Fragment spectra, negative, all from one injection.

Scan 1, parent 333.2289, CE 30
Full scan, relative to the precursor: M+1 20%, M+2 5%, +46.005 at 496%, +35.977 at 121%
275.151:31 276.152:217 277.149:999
The ion is C17H33O6-. Another ion of the same compound would help confirm this. Some main peaks are unassigned, so the spectrum may be mixed. Retention time: 420 s.

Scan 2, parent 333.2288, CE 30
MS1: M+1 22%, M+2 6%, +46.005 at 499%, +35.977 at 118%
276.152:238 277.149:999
The ion is C17H33O6-. Another ion of the same compound would help confirm this. Some main peaks are unassigned, so the spectrum may be mixed. Retention time: 420 s.

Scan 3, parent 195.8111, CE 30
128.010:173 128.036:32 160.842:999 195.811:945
Likely inorganic or metal-containing ion. A better scan would help confirm this. (p = 0.78). Retention time: 420 s.

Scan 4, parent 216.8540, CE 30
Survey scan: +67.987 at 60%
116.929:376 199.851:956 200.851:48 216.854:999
Likely inorganic or metal-containing ion. (p = 0.80). Retention time: 421 s.

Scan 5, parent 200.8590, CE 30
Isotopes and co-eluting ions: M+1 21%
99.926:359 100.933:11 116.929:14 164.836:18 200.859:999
Likely inorganic or metal-containing ion. (p = 0.80). Retention time: 421 s.

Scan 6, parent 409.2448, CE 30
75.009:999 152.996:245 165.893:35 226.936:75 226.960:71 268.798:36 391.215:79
Small ions: 75.009 C2H3O3-. Candidate ion formulas, none certain: C19H37O9- (score 0.14, explains 37%). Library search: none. Retention time: 421 s.

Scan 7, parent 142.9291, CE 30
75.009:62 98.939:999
Likely inorganic or metal-containing ion. (p = 0.80). Retention time: 422 s.

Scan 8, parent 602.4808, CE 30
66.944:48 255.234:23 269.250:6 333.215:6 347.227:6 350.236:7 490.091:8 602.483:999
Ion formula probably C34H68NO5S-. Retention time: 422 s.

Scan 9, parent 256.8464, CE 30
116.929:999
Likely inorganic or metal-containing ion. (p = 0.80). Retention time: 422 s.

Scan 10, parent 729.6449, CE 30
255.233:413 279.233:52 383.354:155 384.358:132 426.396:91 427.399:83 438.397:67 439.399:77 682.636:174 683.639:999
Ion formula probably C43H86NO7-. What was isolated is the M+1 isotope of that ion. Retention time: 422 s.

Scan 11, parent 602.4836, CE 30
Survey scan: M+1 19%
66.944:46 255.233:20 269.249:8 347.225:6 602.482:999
Ion formula probably C34H68NO5S-. Retention time: 423 s.

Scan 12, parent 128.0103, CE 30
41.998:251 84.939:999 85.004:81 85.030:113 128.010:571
The ion is C3H2N3O3-. Retention time: 423 s.

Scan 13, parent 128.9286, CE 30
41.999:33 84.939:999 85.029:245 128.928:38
Likely inorganic or metal-containing ion. (p = 0.80) The spectrum may be mixed. Retention time: 423 s.

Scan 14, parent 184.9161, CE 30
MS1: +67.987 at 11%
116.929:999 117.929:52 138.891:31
Likely inorganic or metal-containing ion. (p = 0.80). Retention time: 423 s.

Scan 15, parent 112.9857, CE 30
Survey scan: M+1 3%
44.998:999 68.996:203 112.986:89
Ion formula probably C2F3O2-. Some main peaks are unassigned, so the spectrum may be mixed. Retention time: 424 s.

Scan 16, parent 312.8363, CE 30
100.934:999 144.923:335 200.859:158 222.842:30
Likely inorganic or metal-containing ion. (p = 0.80). Retention time: 424 s.

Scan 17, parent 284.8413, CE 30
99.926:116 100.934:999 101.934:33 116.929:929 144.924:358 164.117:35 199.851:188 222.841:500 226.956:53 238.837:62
Likely inorganic or metal-containing ion. (p = 0.80). Retention time: 424 s.

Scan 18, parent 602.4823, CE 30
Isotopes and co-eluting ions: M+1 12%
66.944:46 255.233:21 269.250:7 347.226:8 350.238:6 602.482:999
Ion formula probably C34H68NO5S-. Retention time: 424 s.

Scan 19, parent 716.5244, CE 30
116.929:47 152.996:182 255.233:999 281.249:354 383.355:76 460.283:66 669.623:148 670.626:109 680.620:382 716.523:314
Ion C39H75NO8P-, likely [M-H]- of C39H76NO8P; structure open. Class: Glycerophospholipids. (p = 0.98) The spectrum may be mixed. Retention time: 424 s.
Ranked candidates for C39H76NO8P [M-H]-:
LNAPE 16:0/N-18:1, CCCCCCCCC=CCCCCCCCC(=O)NCCOP(=O)(O)OCC(O)COC(=O)CCCCCCCCCCCCCCC (24%)
CCCCCCC=CCCCCCCCCCC(=O)OCC(O)COP(=O)(O)OCCNC(=O)CCCCCCCCCCCCCCC (3%)
something else (73%)
Peak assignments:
m/z 152.996 C3H6O5P-
m/z 255.233 C16H31O2-
m/z 281.249 C18H33O2-
m/z 460.283 C23H43NO6P-
m/z 716.523 precursor

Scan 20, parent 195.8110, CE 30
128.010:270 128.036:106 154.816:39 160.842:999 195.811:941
Likely inorganic or metal-containing ion. (p = 0.80). Retention time: 424 s.

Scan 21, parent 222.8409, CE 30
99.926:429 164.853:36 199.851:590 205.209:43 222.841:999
Likely inorganic or metal-containing ion. (p = 0.65). Retention time: 424 s.

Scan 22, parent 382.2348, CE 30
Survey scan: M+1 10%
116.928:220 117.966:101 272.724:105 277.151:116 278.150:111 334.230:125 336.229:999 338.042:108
Neutral losses: CH2O2 to 336.229. Candidate ion formulas, none certain: C19H32N3O5- (score 0.59, explains 38%). If C19H32N3O5-: main product ions: 336.229 C18H30N3O3-, 278.150 C14H20N3O3-. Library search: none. Retention time: 425 s.

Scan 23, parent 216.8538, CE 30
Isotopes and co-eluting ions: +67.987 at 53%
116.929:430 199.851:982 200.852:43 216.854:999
Likely inorganic or metal-containing ion. (p = 0.80). Retention time: 425 s.

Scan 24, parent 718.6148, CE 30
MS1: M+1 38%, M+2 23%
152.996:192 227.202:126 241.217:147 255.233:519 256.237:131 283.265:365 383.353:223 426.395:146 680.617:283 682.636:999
Ion C42H85ClNO5-, likely [M+Cl]- of C42H85NO5; structure open. (p = 0.83). Retention time: 425 s.
Peak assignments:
m/z 152.996 C4H6ClO4-
m/z 227.202 C14H27O2-
m/z 241.217 C15H29O2-
m/z 255.233 C16H31O2-
m/z 283.265 C18H35O2-
m/z 383.353 C24H47O3-
m/z 426.395 C26H52NO3-
m/z 682.636 C42H84NO5-

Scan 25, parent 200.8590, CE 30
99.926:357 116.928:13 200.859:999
Likely inorganic or metal-containing ion. A better scan would help confirm this. (p = 0.72). Retention time: 425 s.

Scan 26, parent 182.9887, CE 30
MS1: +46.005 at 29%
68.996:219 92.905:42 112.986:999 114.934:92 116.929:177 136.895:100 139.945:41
Likely inorganic or metal-containing ion. (p = 0.80). Retention time: 426 s.

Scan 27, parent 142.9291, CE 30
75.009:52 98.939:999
Likely inorganic or metal-containing ion. (p = 0.80). Retention time: 426 s.

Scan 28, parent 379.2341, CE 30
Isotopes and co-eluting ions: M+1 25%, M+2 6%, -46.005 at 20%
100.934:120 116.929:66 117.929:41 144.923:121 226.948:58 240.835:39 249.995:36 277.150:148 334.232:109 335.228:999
The ion is C18H35O8-. A better scan would help confirm this. Some main peaks are unassigned, so the spectrum may be mixed. Retention time: 426 s.

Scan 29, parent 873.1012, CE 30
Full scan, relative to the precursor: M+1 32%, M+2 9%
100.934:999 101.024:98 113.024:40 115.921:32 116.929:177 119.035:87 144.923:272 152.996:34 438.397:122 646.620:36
Small ions: 119.035 C4H7O4-, 101.024 C4H5O3-. Formula: undetermined. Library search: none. Retention time: 426 s.

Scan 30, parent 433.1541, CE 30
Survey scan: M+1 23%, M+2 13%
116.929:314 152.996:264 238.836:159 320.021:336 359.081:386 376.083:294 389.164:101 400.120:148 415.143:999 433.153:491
Neutral losses: H2O to 415.143, CO2 to 389.164. Candidate ion formulas, none certain: C21H26N2O6P- (score 0.51, explains 63%); C22H26ClN2O5- (score 0.40, explains 63%). If right, neutral C21H27N2O6P, [M-H]-. If C21H26N2O6P-: peaks explained: 415.143 C21H24N2O5P-, 389.164 C20H26N2O4P-, 359.081 C17H16N2O5P-, 152.996 C3H6O5P-. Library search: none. Retention time: 426 s.

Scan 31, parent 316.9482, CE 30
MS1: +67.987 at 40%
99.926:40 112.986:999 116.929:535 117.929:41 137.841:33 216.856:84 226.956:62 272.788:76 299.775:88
Likely inorganic or metal-containing ion. (p = 0.80). Retention time: 426 s.

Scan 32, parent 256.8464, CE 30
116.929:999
Likely inorganic or metal-containing ion. A better scan would help confirm this. (p = 0.78). Retention time: 427 s.

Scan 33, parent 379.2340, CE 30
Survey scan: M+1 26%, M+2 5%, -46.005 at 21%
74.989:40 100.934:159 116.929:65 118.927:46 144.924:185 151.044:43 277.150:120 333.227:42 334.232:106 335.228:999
The ion is C18H35O8-. A better scan would help confirm this. Some main peaks are unassigned, so the spectrum may be mixed. Retention time: 427 s.

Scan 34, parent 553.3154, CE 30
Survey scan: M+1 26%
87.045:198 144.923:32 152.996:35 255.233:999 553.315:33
Ion formula probably C26H50O10P-. Retention time: 427 s.
Peak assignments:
m/z 87.045 C4H7O2-
m/z 255.233 C16H31O2-
m/z 553.315 precursor

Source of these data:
Organism: Lacticaseibacillus casei
Acquired on: Thermo Orbitrap Exploris 120
Sample metadata: time: 2 hours; dose: 1.5 mM; treatment: hydrogen peroxide oxidative stress; genotype: evolved strain; material: bacterial cells; method: negative ion mode, reversed phase; medium: MRS
Project: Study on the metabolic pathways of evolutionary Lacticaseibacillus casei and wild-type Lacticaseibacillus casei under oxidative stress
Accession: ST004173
